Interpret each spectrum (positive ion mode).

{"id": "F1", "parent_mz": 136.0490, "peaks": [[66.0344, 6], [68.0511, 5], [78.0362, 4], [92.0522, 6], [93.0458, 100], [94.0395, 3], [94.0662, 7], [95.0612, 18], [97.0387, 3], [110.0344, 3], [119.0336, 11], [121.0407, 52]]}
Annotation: Low-mass fragments fit 66.0344 C4H4N+. No confident formula. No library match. Observed at 17 s.

{"id": "F2", "parent_mz": 229.1556, "peaks": [[70.0663, 16, "C4H8N+"], [84.0821, 3], [96.0819, 5, "C6H10N+"], [98.0605, 2], [100.0767, 4], [112.0515, 2], [114.0564, 9, "C5H8NO2+"], [114.0923, 5, "C6H12NO+"], [116.0719, 3], [124.0762, 5, "C7H10NO+"], [126.0920, 2], [142.0871, 100, "C7H12NO2+ (C4H9NO lost)"], [143.0900, 7], [169.0363, 1], [170.0822, 4, "C8H12NO3+ (C3H9N lost)"], [188.1039, 5], [213.0988, 1], [229.1553, 91, "C11H21N2O3+ precursor"]]}
Annotation: Tentatively Tmap, CC(C(=O)N1CCCC1C(=O)[O-])[N+](C)(C)C (C11H21N2O3, [M]+). Observed at 18 s.
Possible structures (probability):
Tmap, CC(C(=O)N1CCCC1C(=O)[O-])[N+](C)(C)C as [M]+ 0.68
C[N+](C)(C)CCC(=O)N1CCCC1C(=O)O as [M]+ (in silico) 0.03
something else 0.29

{"id": "F3", "parent_mz": 328.1038, "peaks": [[85.0290, 2], [95.0144, 1], [110.0607, 25, "C6H8NO+"], [111.0644, 2], [113.0239, 4, "C5H5O3+"], [114.0673, 7], [132.0665, 3], [134.0620, 3], [136.0748, 1], [137.0732, 2], [141.0185, 5, "C6H5O4+"], [148.1123, 3], [151.0625, 26], [152.0713, 100, "C8H10NO2+"], [153.0742, 9], [154.0753, 1], [163.0623, 2], [164.0150, 1], [164.0712, 1], [166.0888, 2], [196.1340, 1], [210.0233, 2]]}
Annotation: Likely Acetaminophen glucuronide, CC(=O)Nc1ccc(OC2OC(C(=O)O)C(O)C(O)C2O)cc1 or a close isomer (C14H17NO8, [M+H]+). Observed at 28 s.
Possible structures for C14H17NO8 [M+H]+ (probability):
Acetaminophen glucuronide, CC(=O)Nc1ccc(OC2OC(C(=O)O)C(O)C(O)C2O)cc1 0.44
CC(=O)Nc1ccc(OC(=O)C2OC(O)C(O)C(O)C2O)cc1 0.05
something else 0.51

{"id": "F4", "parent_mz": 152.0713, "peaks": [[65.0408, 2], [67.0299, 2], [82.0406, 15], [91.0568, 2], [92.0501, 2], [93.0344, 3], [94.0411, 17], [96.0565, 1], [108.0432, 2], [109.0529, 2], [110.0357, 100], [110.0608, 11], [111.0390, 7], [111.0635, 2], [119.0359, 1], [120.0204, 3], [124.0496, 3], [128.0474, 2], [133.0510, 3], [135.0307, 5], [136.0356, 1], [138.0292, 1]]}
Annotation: Ion formula C8H10NO2+; adduct and structure open. May be an in-source fragment. Observed at 28 s.

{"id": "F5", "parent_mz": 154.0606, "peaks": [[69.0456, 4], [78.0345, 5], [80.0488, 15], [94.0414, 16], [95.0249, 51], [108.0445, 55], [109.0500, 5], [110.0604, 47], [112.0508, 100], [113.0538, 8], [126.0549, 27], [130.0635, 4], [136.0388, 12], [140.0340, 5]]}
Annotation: Precursor loses C2H2O to 112.0508. Low-mass fragments fit 112.0508 C4H6N3O+, 95.0249 C4H3N2O+, 78.0345 C5H4N+. No confident formula. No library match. Observed at 34 s.

{"id": "F6", "parent_mz": 221.0930, "peaks": [[87.0439, 5, "C4H7O2+"], [91.0219, 5], [94.0645, 5], [95.0605, 20, "C5H7N2+"], [100.0765, 29, "C5H10NO+"], [120.0831, 7], [124.0763, 5, "C7H10NO+ (C4H3NO2 lost)"], [130.0662, 94, "C9H8N+ (C2H5NO3 lost)"], [131.0691, 8], [132.0449, 89, "C8H6NO+ (C3H7NO2 lost)"], [133.0486, 8], [135.0906, 8], [146.0602, 5, "C9H8NO+ (C2H5NO2 lost)"], [147.0923, 7, "C9H11N2+ (C2H2O3 lost)"], [157.0768, 39, "C10H9N2+ (CH2O2 + H2O lost)"], [158.0612, 100, "C10H8NO+ (CH5NO2 lost)"], [159.0659, 9], [160.1129, 6], [162.0532, 4], [175.0875, 21, "C10H11N2O+ (CH2O2 lost)"], [176.0676, 4], [176.1131, 4]]}
Annotation: Tentatively Oxindolylalanine, NC(CC1C(=O)Nc2ccccc21)C(=O)O (C11H12N2O3, [M+H]+). Observed at 35 s.
Possible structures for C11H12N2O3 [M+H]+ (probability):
Oxindolylalanine, NC(CC1C(=O)Nc2ccccc21)C(=O)O 0.54
2-amino-3-(3-hydroxyindol-3-yl)propanoic acid, NC(CC1(O)C=Nc2ccccc21)C(=O)O 0.03
NC1CC2(O)C(O)c3ccccc3N2C1=O (in silico) 0.03
something else 0.40

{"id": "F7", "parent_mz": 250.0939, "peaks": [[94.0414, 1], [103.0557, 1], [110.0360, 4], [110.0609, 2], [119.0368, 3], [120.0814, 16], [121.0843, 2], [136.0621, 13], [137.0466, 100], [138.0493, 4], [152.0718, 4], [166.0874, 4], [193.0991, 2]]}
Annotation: Low-mass fragments fit 120.0814 C8H10N+. Possible markers: 120.0814 (phenylalanine immonium). Ranked ion formulas (unconfirmed): C10H20NO2S2+ (score 0.25, explains 64%). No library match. Observed at 35 s.

{"id": "F8", "parent_mz": 290.1608, "peaks": [[83.0501, 6, "C5H7O+"], [84.0816, 1], [85.0295, 100, "C4H5O2+"], [86.0320, 4], [101.0604, 57, "C5H9O2+"], [102.0645, 2], [103.0395, 4, "C4H7O3+"], [111.0450, 11, "C6H7O2+"], [127.0400, 1], [129.0555, 54, "C6H9O3+"], [129.0784, 3], [130.0582, 3], [144.1026, 23, "C7H14NO2+"], [145.1064, 2], [162.1122, 1], [175.0770, 1], [213.0769, 37, "C10H13O5+ (C3H11NO lost)"], [214.0792, 4], [231.0868, 12, "C10H15O6+ (C3H9N lost)"], [232.0896, 1], [290.1602, 49, "C13H24NO6+ precursor"]]}
Annotation: A weak lead: CAR 6:1;O2, C13H23NO6, [M+H]+. Observed at 42 s.

{"id": "F9", "parent_mz": 279.1352, "peaks": [[70.0652, 3], [86.0598, 4, "C4H8NO+"], [91.0552, 15, "C7H7+"], [95.0480, 3], [103.0553, 7, "C8H7+"], [104.0555, 8], [107.0504, 4, "C7H7O+"], [116.0724, 13], [119.0502, 13, "C8H7O+"], [120.0447, 14, "C7H6NO+"], [120.0818, 100, "C8H10N+"], [121.0852, 7], [123.0763, 4, "C3H11N2O3+"], [130.0650, 3], [132.0672, 38, "C5H10NO3+"], [135.0797, 6], [136.0768, 66, "C8H10NO+"], [137.0607, 9, "C8H9O2+"], [137.0781, 6], [138.0635, 5], [147.0447, 5, "C9H7O2+"], [161.0981, 5, "C11H13O+"]]}
Annotation: [M+H]+ of C14H18N2O4; a weak lead is tyrosyl-proline, NC(Cc1ccc(O)cc1)C(=O)N1CCCC1C(=O)O or something close to it. Observed at 49 s.
Possible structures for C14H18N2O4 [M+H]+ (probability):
tyrosyl-proline, NC(Cc1ccc(O)cc1)C(=O)N1CCCC1C(=O)O 0.65
NC(Cc1ccccc1)C(=O)N1CC(O)CC1C(=O)O 0.04
something else 0.31

{"id": "F10", "parent_mz": 330.0829, "peaks": [[85.0297, 10, "C4H5O2+"], [95.0138, 4], [105.0343, 4], [107.0508, 3], [108.0437, 6], [113.0246, 12, "C5H5O3+"], [116.0693, 4], [134.0612, 10, "C8H8NO+"], [135.0605, 5], [136.0399, 100, "C7H6NO2+"], [137.0446, 5], [141.0197, 6, "C6H5O4+"], [142.0866, 3], [148.0410, 3], [149.0612, 13, "C9H9O2+"], [150.0570, 5], [154.0510, 21, "C7H8NO3+"], [155.0680, 3], [166.9988, 3], [203.0222, 5], [241.0980, 5], [269.1505, 4]]}
Annotation: C13H16NO9+; most likely C13H15NO9 as [M+H]+. No structure assigned. Class: Organooxygen compounds. Observed at 53 s.

{"id": "F11", "parent_mz": 301.0866, "peaks": [[74.0067, 11, "C2H4NS+"], [86.0982, 8], [116.0168, 16, "C4H6NOS+"], [120.0128, 9, "C3H6NO2S+"], [120.9968, 11, "C3H5O3S+"], [121.0330, 13, "C4H9O2S+"], [124.0405, 64, "C6H6NO2+"], [132.1032, 10, "C6H14NO2+"], [139.0641, 56, "C7H9NO2+•"], [140.0691, 9], [153.0049, 35], [155.0033, 13], [162.0229, 71, "C5H8NO3S+"], [163.0641, 11, "C9H9NO2+•"], [164.0173, 8, "C8H6NOS+"], [170.0282, 100, "C7H8NO2S+"], [172.0424, 8], [196.0464, 85], [198.0420, 7, "C8H8NO5+"], [225.0255, 30], [238.0577, 8], [242.0531, 22]]}
Annotation: C12H17N2O5S+; most likely C12H16N2O5S as [M+H]+. No structure assigned. Observed at 59 s.

{"id": "F12", "parent_mz": 247.1297, "peaks": [[74.0251, 5], [79.0529, 16], [83.0510, 9], [84.0457, 7, "C4H6NO+"], [84.0811, 6, "C5H10N+"], [85.0495, 4], [86.0974, 24, "C5H12N+"], [92.0586, 4], [107.0496, 49, "C7H7O+"], [108.0463, 5], [111.0450, 18, "C6H7O2+"], [121.0652, 4, "C8H9O+"], [130.0299, 4], [132.1019, 10, "C6H14NO2+"], [134.0607, 100, "C8H8NO+"], [135.0441, 16, "C8H7O2+"], [142.0321, 13], [153.0567, 9], [155.1196, 12, "C8H15N2O+ (C2H4O4 lost)"], [171.0667, 12, "C8H11O4+ (C2H8N2O lost)"], [201.1217, 10], [245.0985, 6]]}
Annotation: Tentative composition C10H19N2O5+. Observed at 62 s.

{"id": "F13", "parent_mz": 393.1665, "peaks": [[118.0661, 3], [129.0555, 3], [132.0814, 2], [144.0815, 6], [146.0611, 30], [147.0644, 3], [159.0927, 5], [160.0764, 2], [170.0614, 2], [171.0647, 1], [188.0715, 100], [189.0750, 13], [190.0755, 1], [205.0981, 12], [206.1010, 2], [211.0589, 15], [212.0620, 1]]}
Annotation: Low-mass fragments fit 159.0927 C10H11N2+, 144.0815 C10H10N+. No confident formula. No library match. Observed at 69 s.

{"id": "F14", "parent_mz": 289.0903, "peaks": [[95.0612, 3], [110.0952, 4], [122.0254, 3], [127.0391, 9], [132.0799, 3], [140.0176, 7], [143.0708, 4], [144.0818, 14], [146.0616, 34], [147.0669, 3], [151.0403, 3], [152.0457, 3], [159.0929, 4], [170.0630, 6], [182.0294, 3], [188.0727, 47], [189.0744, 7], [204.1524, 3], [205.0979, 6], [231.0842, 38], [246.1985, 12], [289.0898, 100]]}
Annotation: Low-mass fragments fit 152.0457 C6H6N3O2+, 95.0612 C5H7N2+. No confident formula. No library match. Observed at 72 s.

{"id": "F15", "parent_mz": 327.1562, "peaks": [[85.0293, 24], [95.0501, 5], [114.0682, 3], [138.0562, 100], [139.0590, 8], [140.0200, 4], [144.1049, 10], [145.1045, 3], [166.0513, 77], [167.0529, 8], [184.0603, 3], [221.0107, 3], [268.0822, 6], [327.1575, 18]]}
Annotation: Ranked ion formulas (unconfirmed): C15H23N2O6+ (score 0.69, explains 69%). If right, neutral C15H22N2O6, [M+H]+. Under C15H23N2O6+: fragments: 268.0822 C12H14NO6+, 166.0513 C8H8NO3+, 140.0200 C2H6NO6+, 138.0562 C7H8NO2+, 95.0501 C6H7O+, 85.0293 C4H5O2+. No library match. Observed at 75 s.

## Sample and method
Organism or sample type: Homo sapiens
Instrument: maXis
Treatment: before probiotic supplement
Clinical group: pregnant
Material: urine
Method: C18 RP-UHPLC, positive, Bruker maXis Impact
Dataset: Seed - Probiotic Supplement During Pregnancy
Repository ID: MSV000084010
